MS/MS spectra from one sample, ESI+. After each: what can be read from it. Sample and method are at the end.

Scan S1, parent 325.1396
**Dominant, above 70% of base peak** 325.1405 [precursor]
**Major, 30-70%** 307.1295 [C15H19N2O5+]
**Minor, 10-30%** 289.1180 [C15H17N2O4+] 307.0932 308.1172 279.1343 [C14H19N2O4+] 262.1087 140.0708 [C7H10NO2+]
**Trace, below 10%** 261.1217 168.0664 [C8H10NO3+] 280.1206 290.1055 151.0744 279.0982 [C13H15N2O5+] 201.0915 [C13H13O2+] 244.0970 [C14H14NO3+] 145.1015 [C11H13+] 152.0712 [C8H10NO2+] 218.1184 [C13H16NO2+] 109.0652 [C7H9O+] 218.0818 [C12H12NO3+] 289.0814
Result: C15H21N2O6+; most likely C15H20N2O6 as [M+H]+. No structure assigned. Confidence 0.85. RT = 1.9 min

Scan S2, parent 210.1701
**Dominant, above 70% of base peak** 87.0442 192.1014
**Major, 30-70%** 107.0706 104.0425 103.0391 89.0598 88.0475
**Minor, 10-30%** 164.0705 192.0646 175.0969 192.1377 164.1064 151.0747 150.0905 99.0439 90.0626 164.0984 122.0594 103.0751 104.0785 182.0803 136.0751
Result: Tentative composition C9H24NO4+. RT = 1.9 min

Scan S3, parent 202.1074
**Dominant, above 70% of base peak** 167.1068 125.0599 [C7H9O2+]
**Major, 30-70%** 185.0813 [C9H13O4+] 167.0705 [C9H11O3+] 202.1070 [precursor] 149.0964 107.0856 [C8H11+]
**Minor, 10-30%** 126.0551 139.0755 [C8H11O2+] 84.0446 184.0962 [C9H14NO3+] 102.0915 111.0443 [C6H7O2+] 109.0650 [C7H9O+] 185.1164 142.0863 140.0710 121.1012 124.0757
**Trace, below 10%** 97.0650 [C6H9O+] 156.1018 [C8H14NO2+] 170.0813 [C8H12NO3+]
Result: Ion formula C9H16NO4+; adduct and structure open. Confidence 1.00. RT = 2.0 min

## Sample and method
Source given for the study: environmental samples
Mass spectrometer: Q Exactive
Preparation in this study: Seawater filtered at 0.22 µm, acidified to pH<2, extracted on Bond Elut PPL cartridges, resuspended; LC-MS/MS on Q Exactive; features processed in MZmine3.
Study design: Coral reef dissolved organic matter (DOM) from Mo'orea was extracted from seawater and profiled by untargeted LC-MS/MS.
Method: Q Exactive LC-MS/MS, PPL extract
Material: seawater DOM (PPL extract)
Setting: coral reef, Mo'orea
Title: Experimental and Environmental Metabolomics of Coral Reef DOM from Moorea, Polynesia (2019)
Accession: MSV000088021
